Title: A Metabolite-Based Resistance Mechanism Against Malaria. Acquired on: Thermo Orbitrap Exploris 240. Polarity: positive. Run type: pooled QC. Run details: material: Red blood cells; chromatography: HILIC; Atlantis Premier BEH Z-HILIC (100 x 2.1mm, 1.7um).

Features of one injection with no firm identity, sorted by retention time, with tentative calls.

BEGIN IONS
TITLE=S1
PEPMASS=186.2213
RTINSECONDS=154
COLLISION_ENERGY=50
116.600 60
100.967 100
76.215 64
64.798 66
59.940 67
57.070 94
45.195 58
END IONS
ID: The ion is C12H28N+. Much of the strong signal is not assigned to this ion.

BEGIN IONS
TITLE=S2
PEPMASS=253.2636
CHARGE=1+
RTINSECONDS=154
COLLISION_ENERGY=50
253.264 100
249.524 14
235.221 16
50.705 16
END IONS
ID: The ion is C16H33N2+. This scan alone may not settle the call.

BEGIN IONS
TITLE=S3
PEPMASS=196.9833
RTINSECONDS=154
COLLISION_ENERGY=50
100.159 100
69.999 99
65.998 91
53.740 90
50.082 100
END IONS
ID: Ion formula probably C5H3KN4NaO+. Another ion of the same compound would help confirm this. Much of the strong signal is not assigned to this ion.

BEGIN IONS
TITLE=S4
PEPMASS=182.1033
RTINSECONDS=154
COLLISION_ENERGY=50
137.046 100 C5H5N4O+ (C2H7N lost)
96.043 21
46.065 59 C2H8N+
END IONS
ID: Likely formula C7H11N5O ([M+H]+, ion C7H12N5O+). Confidence 0.72.

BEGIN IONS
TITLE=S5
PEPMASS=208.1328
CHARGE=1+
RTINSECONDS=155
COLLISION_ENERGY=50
208.134 100 C12H18NO2+ (precursor)
131.050 51 C9H7O+ (C3H11NO lost)
103.055 46 C8H7+
95.664 41
END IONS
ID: The ion is C12H18NO2+. Confidence 1.00.

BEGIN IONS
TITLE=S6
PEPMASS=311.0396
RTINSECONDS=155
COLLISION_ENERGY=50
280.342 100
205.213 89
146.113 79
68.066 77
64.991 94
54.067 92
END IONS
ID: Ion formula probably C10H8KN8O2+. Another ion of the same compound would help confirm this. Much of the strong signal is not assigned to this ion.

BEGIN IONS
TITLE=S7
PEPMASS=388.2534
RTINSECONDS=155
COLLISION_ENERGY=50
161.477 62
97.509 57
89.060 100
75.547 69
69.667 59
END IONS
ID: Ion formula probably C16H38NO9+. This scan alone may not settle the call. Much of the strong signal is not assigned to this ion.

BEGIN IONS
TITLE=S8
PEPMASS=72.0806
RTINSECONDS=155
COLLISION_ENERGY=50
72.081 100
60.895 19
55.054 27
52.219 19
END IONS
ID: The ion is C4H10N+. This scan alone may not settle the call.

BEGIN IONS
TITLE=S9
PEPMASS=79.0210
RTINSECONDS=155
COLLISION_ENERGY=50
79.021 100 C2H7OS+ (precursor)
63.998 24
62.990 1 CH3OS+ (CH4 lost)
62.018 3
61.011 11 C2H5S+ (H2O lost)
46.995 1
42.034 3
END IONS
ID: [M+H]+ of C2H6OS, probably Dimethyl sulfoxide, C[S+](C)[O-]. Confidence 0.78.
Possible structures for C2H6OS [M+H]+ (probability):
- Dimethyl sulfoxide, C[S+](C)[O-] (0.78)
- something else (0.22)

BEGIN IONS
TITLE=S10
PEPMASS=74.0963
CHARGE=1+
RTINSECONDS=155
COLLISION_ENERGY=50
74.096 100 C4H12N+ (precursor)
57.070 2 C4H9+ (NH3 lost)
49.058 1
46.065 11 C2H8N+ (C2H4 lost)
END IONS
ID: The ion is C4H12N+. Class: Organonitrogen compounds. May be an in-source fragment. Confidence 1.00.

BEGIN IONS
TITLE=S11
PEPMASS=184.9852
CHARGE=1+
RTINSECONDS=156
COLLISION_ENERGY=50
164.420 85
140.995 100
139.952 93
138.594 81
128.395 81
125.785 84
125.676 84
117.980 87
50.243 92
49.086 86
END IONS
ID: Likely inorganic or metal-containing ion. This scan alone may not settle the call. Confidence 0.78.

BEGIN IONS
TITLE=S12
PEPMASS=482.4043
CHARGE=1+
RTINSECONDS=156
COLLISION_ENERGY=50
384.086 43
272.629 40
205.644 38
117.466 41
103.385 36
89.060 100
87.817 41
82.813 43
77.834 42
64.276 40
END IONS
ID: Ion formula probably C25H56NO7+. This scan alone may not settle the call. Much of the strong signal is not assigned to this ion.

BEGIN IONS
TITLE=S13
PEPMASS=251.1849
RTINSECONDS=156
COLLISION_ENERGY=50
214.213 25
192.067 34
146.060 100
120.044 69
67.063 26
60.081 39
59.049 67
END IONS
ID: Ion formula probably C12H27O5+. This scan alone may not settle the call. Much of the strong signal is not assigned to this ion. The spectrum may be mixed.

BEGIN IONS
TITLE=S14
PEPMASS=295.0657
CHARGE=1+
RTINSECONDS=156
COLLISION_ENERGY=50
287.801 5
238.386 5
159.028 100 C5H4N4NaO+
141.570 5
139.451 5
130.066 7
END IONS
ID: Ion formula probably C10H8N8NaO2+. This scan alone may not settle the call. Confidence 0.81.

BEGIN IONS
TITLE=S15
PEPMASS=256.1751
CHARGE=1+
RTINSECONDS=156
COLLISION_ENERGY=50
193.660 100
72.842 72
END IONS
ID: The ion is C10H26NO6+. Another ion of the same compound would help confirm this.

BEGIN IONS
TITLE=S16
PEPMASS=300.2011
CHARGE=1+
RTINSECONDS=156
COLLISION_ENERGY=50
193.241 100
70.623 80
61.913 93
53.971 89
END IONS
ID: The ion is C12H30NO7+. This scan alone may not settle the call. Much of the strong signal is not assigned to this ion.

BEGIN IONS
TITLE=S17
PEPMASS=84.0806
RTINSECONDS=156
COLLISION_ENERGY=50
79.804 15
79.461 18
54.259 20
42.034 100 C2H4N+ (C3H6 lost)
END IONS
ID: The ion is C5H10N+. This scan alone may not settle the call. Confidence 0.98.

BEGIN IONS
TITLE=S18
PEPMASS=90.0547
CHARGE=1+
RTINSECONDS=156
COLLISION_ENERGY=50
90.055 14 C3H8NO2+ (precursor)
72.081 32
44.049 100 C2H6N+ (CH2O2 lost)
END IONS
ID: [M+H]+ of C3H7NO2; best candidate, uncertain: Alanine, CC(N)C(=O)O. Class: Carboxylic acids and derivatives. Confidence 0.51.
Possible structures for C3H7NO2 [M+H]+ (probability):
- Alanine, CC(N)C(=O)O (0.51)
- Sarcosine, CNCC(=O)O (0.13)
- something else (0.36)

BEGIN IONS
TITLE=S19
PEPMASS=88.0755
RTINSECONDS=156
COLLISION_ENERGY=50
88.076 100 C4H10NO+ (precursor)
85.773 13
70.065 38 C4H8N+ (H2O lost)
56.780 12
52.125 12
48.843 13
43.018 19 C2H3O+ (C2H7N lost)
END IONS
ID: Likely formula C4H9NO ([M+H]+, ion C4H10NO+). Confidence 0.88.
Possible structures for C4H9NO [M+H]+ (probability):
- Dimethylacetamide, CC(=O)N(C)C (0.24)
- 3-aminobutan-2-one, CC(=O)C(C)N (0.07)
- pyrrolidin-3-ol, OC1CCNC1 (0.04)
- 2-(1-Aziridinyl)ethanol, OCCN1CC1 (0.03)
- something else (0.62)

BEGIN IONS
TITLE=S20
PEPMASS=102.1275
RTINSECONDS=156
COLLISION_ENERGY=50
102.127 100 C6H16N+ (precursor)
95.781 10
74.096 17 C4H12N+ (C2H4 lost)
62.437 8
46.065 11 C2H8N+ (C4H8 lost)
END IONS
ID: [M+H]+ of C6H15N, probably Triethylamine, CCN(CC)CC. Class: Organonitrogen compounds. This scan alone may not settle the call. Confidence 0.76.
Possible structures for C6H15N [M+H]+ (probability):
- Triethylamine, CCN(CC)CC (0.76)
- something else (0.24)

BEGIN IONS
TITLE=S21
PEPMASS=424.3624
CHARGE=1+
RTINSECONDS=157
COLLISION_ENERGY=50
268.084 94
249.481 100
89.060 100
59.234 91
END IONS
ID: Ion formula probably C22H50NO6+. This scan alone may not settle the call. Much of the strong signal is not assigned to this ion.

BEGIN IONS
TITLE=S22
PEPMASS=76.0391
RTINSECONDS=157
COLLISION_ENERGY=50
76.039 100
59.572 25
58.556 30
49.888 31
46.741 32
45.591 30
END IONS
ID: Ion formula probably C2H6NO2+. This scan alone may not settle the call. Much of the strong signal is not assigned to this ion.
